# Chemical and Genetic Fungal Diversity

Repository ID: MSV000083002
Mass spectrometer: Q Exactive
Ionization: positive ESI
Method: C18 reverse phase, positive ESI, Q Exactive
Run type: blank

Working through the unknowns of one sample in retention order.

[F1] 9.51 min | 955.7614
67.054: 4% [C5H7+] | 69.070: 4% [C5H9+] | 71.086: 1% [C5H11+] | 79.054: 1% [C6H7+] | 81.070: 6% [C6H9+] |
83.086: 2% [C6H11+] | 93.070: 3% [C7H9+] | 95.086: 5% [C7H11+] | 97.102: 2% [C7H13+] | 107.086: 3% [C8H11+] |
109.101: 4% [C8H13+] | 119.086: 1% [C9H11+] | 121.101: 3% [C9H13+] | 135.118: 2% [C10H15+] | 149.133: 1% [C11H17+] |
184.073: 3% [C9H12O4+•] | 277.216: 2% [C18H29O2+] | 309.279: 6% [C20H37O2+] | 339.251: 1% [C18H36NaO4+] | 353.230: 15% [C18H34NaO5+] |
354.234: 2% | 613.484: 2% [C39H65O5+] | 639.495: 1% [C39H68NaO5+] | 671.487: 1% [C39H68NaO7+] | 672.491: 2% |
673.499: 20% [C39H70NaO7+] | 674.504: 4% | 955.755: 100% [C57H104NaO9+ precursor]
Tentative composition C57H104NaO9+.

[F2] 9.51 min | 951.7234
67.054: 15% [C5H7+] | 69.070: 10% [C5H9+] | 71.086: 5% [C5H11+] | 79.054: 5% [C6H7+] | 81.070: 18% [C6H9+] |
83.086: 11% [C6H11+] | 91.054: 4% [C7H7+] | 93.070: 7% [C7H9+] | 95.086: 18% [C7H11+] | 97.101: 7% [C7H13+] |
99.080: 4% [C6H11O+] | 107.086: 6% [C8H11+] | 109.101: 16% [C8H13+] | 121.101: 10% [C9H13+] | 123.117: 4% [C9H15+] |
135.117: 7% [C10H15+] | 149.133: 5% [C11H17+] | 151.112: 3% [C10H15O+] | 184.074: 5% [C9H12O4+•] | 265.253: 4% [C18H33O+] |
277.216: 5% [C18H29O2+] | 339.289: 4% [C21H39O3+] | 351.214: 4% [C18H32NaO5+] | 353.230: 10% [C18H34NaO5+] | 493.389: 20% [C30H53O5+] |
494.392: 7% | 533.420: 15% | 534.424: 6% | 603.535: 19% [C39H71O4+] | 604.537: 9% |
615.497: 11% | 616.502: 5% | 633.511: 5% [C39H69O6+] | 669.466: 4% | 671.486: 15% [C39H68NaO7+] |
951.724: 100% [C57H100NaO9+ precursor]
Tentative composition C57H100NaO9+.

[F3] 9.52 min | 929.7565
67.054: 80% [C5H7+] | 69.070: 38% [C5H9+] | 71.086: 22% [C5H11+] | 79.054: 32% [C6H7+] | 81.070: 100% [C6H9+] |
83.086: 38% [C6H11+] | 91.054: 18% [C7H7+] | 93.070: 44% [C7H9+] | 95.086: 85% [C7H11+] | 97.101: 27% [C7H13+] |
105.070: 22% [C8H9+] | 107.086: 38% [C8H11+] | 109.101: 56% [C8H13+] | 119.086: 22% [C9H11+] | 121.101: 38% [C9H13+] |
123.117: 28% [C9H15+] | 133.101: 26% [C10H13+] | 135.117: 34% [C10H15+] | 147.117: 25% [C11H15+] | 149.133: 22% [C11H17+] |
159.116: 17% [C12H15+] | 184.073: 16% [C9H12O4+•] | 275.201: 27% [C18H27O2+] | 277.216: 31% [C18H29O2+] | 337.274: 20% [C21H37O3+] |
353.230: 59% [C18H34NaO5+] | 531.405: 17% [C33H55O5+] | 599.504: 46% [C39H67O4+] | 600.508: 17% | 601.520: 27% [C39H69O4+] |
613.481: 44% | 614.485: 21% | 615.494: 20% | 631.493: 20% | 647.485: 27% |
673.500: 38%
Tentative composition C59H102NaO6+.

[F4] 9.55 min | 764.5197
55.055: 4% [C4H7+] | 57.070: 7% [C4H9+] | 67.054: 11% [C5H7+] | 69.070: 9% [C5H9+] | 71.086: 5% [C5H11+] |
81.070: 14% [C6H9+] | 83.086: 9% [C6H11+] | 93.070: 5% [C7H9+] | 95.086: 14% [C7H11+] | 97.101: 6% [C7H13+] |
109.101: 9% [C8H13+] | 120.966: 100% | 121.101: 5% [C9H13+] | 123.117: 5% [C9H15+] | 164.008: 37% [C2H8NNaO4P+] |
184.074: 13% | 306.279: 9% [C20H36NO+] | 308.295: 6% [C20H38NO+] | 328.261: 8% [C20H35NNaO+] | 337.274: 15% [C21H37O3+] |
339.289: 25% [C21H39O3+] | 340.293: 4% | 426.238: 41% [C20H38NNaO5P+] | 427.241: 6% | 428.253: 18% [C20H40NNaO5P+] |
457.233: 19% [C21H39NaO7P+] | 458.236: 5% | 459.248: 36% [C21H41NaO7P+] | 460.252: 5% | 575.503: 23% |
576.507: 7% | 601.519: 8% | 623.501: 15% [C39H68NaO4+ loss of C2H8NO4P] | 624.502: 6% | 721.475: 7% |
764.518: 16% [C41H76NNaO8P+ precursor]
Tentative composition C41H76NNaO8P+.

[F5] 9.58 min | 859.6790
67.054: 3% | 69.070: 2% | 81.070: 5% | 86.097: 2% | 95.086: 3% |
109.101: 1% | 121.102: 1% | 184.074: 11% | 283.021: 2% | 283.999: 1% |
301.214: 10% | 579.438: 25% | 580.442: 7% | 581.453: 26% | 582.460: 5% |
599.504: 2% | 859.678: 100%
Low-mass fragments fit 95.086 C7H11+, 86.097 C5H12N+, 81.070 C6H9+, 69.070 C5H9+, 67.054 C5H7+. No confident formula. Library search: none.

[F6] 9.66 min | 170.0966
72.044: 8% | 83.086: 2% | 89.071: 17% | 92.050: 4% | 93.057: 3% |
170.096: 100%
The ion is C12H12N+.

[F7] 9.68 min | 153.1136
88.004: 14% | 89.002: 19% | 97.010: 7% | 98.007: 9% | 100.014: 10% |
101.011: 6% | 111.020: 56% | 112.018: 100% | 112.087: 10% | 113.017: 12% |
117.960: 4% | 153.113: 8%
The ion is C7H13N4+. A better scan would help confirm this. Some main peaks are unassigned, so the spectrum may be mixed.

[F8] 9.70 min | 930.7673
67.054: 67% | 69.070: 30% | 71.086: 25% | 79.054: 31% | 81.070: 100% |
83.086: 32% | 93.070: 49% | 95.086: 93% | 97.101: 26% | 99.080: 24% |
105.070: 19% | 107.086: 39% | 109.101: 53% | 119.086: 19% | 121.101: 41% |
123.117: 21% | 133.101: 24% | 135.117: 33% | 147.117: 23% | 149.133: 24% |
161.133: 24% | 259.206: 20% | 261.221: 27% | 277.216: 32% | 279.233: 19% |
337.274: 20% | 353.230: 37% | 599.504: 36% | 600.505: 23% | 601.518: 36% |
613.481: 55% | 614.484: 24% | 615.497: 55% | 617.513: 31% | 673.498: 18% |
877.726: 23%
Tentative composition C57H102NO8+.

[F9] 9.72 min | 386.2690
95.086: 6% [C7H11+] | 119.086: 4% [C9H11+] | 170.118: 44% [C9H16NO2+] | 173.133: 27% [C13H17+] | 175.148: 9% [C13H19+] |
182.118: 6% [C10H16NO2+] | 184.073: 6% | 189.164: 6% [C14H21+ loss of C10H15NO3] | 191.180: 16% [C14H23+ loss of C10H13NO3] | 196.097: 8% [C10H14NO3+ loss of C14H22] |
196.133: 24% [C11H18NO2+ loss of C13H18O] | 199.148: 8% [C15H19+ loss of C9H17NO3] | 214.107: 88% | 215.111: 5% | 311.188: 5% |
358.274: 5% [C23H36NO2+ loss of CO] | 368.258: 59% [C24H34NO2+ loss of H2O] | 369.262: 10% | 386.269: 100% [C24H36NO3+ precursor]
Ion C24H36NO3+, likely [M+H]+ of C24H35NO3; structure open.

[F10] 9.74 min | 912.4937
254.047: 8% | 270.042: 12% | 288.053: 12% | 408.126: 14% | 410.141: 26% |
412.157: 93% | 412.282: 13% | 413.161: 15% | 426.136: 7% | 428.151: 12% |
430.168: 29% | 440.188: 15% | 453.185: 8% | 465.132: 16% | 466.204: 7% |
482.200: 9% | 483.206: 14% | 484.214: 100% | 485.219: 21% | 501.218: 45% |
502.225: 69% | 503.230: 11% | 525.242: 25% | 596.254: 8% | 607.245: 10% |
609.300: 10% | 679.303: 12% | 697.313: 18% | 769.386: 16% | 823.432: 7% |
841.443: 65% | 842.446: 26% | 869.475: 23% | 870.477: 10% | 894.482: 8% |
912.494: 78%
No confident formula. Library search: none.

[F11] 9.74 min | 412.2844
109.101: 4% [C8H13+] | 119.086: 5% [C9H11+] | 143.086: 9% [C11H11+] | 170.118: 17% [C9H16NO2+] | 182.118: 70% [C10H16NO2+] |
183.121: 5% | 196.097: 10% [C10H14NO3+] | 196.133: 7% [C11H18NO2+] | 201.164: 5% [C15H21+] | 213.164: 14% [C16H21+ loss of C10H17NO3] |
214.107: 100% | 215.111: 7% | 217.195: 8% [C16H25+ loss of C10H13NO3] | 224.164: 7% [C13H22NO2+ loss of C13H16O] | 225.164: 10% [C17H21+ loss of C9H17NO3] |
231.174: 9% [C16H23O+ loss of C10H15NO2] | 384.290: 9% [C25H38NO2+ loss of CO] | 394.274: 27% [C26H36NO2+ loss of H2O] | 395.277: 5% | 412.284: 61% [C26H38NO3+ precursor]
The ion is C26H38NO3+. Class: Prenol lipids.

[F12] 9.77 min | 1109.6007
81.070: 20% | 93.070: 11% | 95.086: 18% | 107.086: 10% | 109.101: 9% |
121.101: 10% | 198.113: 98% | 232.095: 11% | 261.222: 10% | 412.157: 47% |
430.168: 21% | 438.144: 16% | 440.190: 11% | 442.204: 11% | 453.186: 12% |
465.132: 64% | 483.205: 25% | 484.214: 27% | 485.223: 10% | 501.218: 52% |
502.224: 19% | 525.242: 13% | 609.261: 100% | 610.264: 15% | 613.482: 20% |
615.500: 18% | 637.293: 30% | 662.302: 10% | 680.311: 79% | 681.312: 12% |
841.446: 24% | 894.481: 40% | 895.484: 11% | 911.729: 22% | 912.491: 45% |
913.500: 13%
Low-mass fragments fit 121.101 C9H13+, 109.101 C8H13+, 107.086 C8H11+, 95.086 C7H11+, 93.070 C7H9+, 81.070 C6H9+. No confident formula. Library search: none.

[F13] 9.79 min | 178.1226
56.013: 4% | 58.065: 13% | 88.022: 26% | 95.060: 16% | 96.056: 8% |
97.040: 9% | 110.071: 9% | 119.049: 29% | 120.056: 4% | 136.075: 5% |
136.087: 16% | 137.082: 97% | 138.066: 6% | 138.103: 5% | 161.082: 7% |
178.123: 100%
Tentative composition C11H16NO+.

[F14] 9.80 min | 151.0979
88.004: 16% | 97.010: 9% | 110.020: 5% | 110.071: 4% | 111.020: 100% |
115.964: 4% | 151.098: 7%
Tentative composition C7H11N4+. Another ion of the same compound would help confirm this. Some main peaks are unassigned, so the spectrum may be mixed.

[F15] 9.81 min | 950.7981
67.054: 51% [C5H7+] | 69.070: 38% [C5H9+] | 71.086: 18% [C5H11+] | 79.054: 16% [C6H7+] | 81.070: 66% [C6H9+] |
83.086: 41% [C6H11+] | 91.054: 10% [C7H7+] | 93.070: 32% [C7H9+] | 95.086: 69% [C7H11+] | 97.101: 34% [C7H13+] |
99.080: 16% [C6H11O+] | 107.086: 21% [C8H11+] | 109.101: 58% [C8H13+] | 111.117: 13% [C8H15+] | 119.085: 12% [C9H11+] |
121.101: 34% [C9H13+] | 123.117: 14% [C9H15+] | 133.101: 12% [C10H13+] | 135.117: 33% [C10H15+] | 149.132: 26% [C11H17+] |
151.112: 11% [C10H15O+] | 265.253: 20% [C18H33O+] | 277.216: 26% [C18H29O2+] | 339.290: 20% [C21H39O3+] | 491.375: 19% [C30H51O5+] |
493.389: 83% [C30H53O5+] | 494.392: 16% | 533.420: 78% [C33H57O5+] | 534.425: 13% | 603.534: 100% [C39H71O4+] |
604.538: 24% | 615.498: 52% | 616.504: 14% [C39H68O5+•] | 633.509: 22% [C39H69O6+] | 671.484: 14% |
773.627: 16%
Tentative composition C57H108NO9+.

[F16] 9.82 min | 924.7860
67.054: 49% [C5H7+] | 69.070: 27% [C5H9+] | 71.086: 37% [C5H11+] | 79.054: 14% [C6H7+] | 81.070: 63% [C6H9+] |
83.086: 36% [C6H11+] | 85.101: 22% [C6H13+] | 91.054: 12% [C7H7+] | 93.070: 23% [C7H9+] | 95.086: 64% [C7H11+] |
97.101: 27% [C7H13+] | 99.081: 13% [C6H11O+] | 107.086: 22% [C8H11+] | 109.101: 61% [C8H13+] | 121.101: 25% [C9H13+] |
123.117: 15% [C9H15+] | 135.117: 22% [C10H15+] | 149.133: 18% [C11H17+] | 151.112: 12% [C10H15O+] | 265.252: 14% [C18H33O+] |
277.216: 31% [C18H29O2+] | 305.982: 11% | 313.274: 17% [C19H37O3+] | 339.289: 11% [C21H39O3+] | 467.373: 40% [C28H51O5+] |
491.372: 18% [C30H51O5+] | 493.389: 86% [C30H53O5+] | 494.394: 12% | 507.405: 20% [C31H55O5+] | 533.420: 46% |
577.518: 100% [C37H69O4+] | 578.522: 29% | 589.483: 19% | 615.497: 36% | 633.508: 12% |
747.612: 18%
Tentative composition C55H106NO9+. Another ion of the same compound would help confirm this.
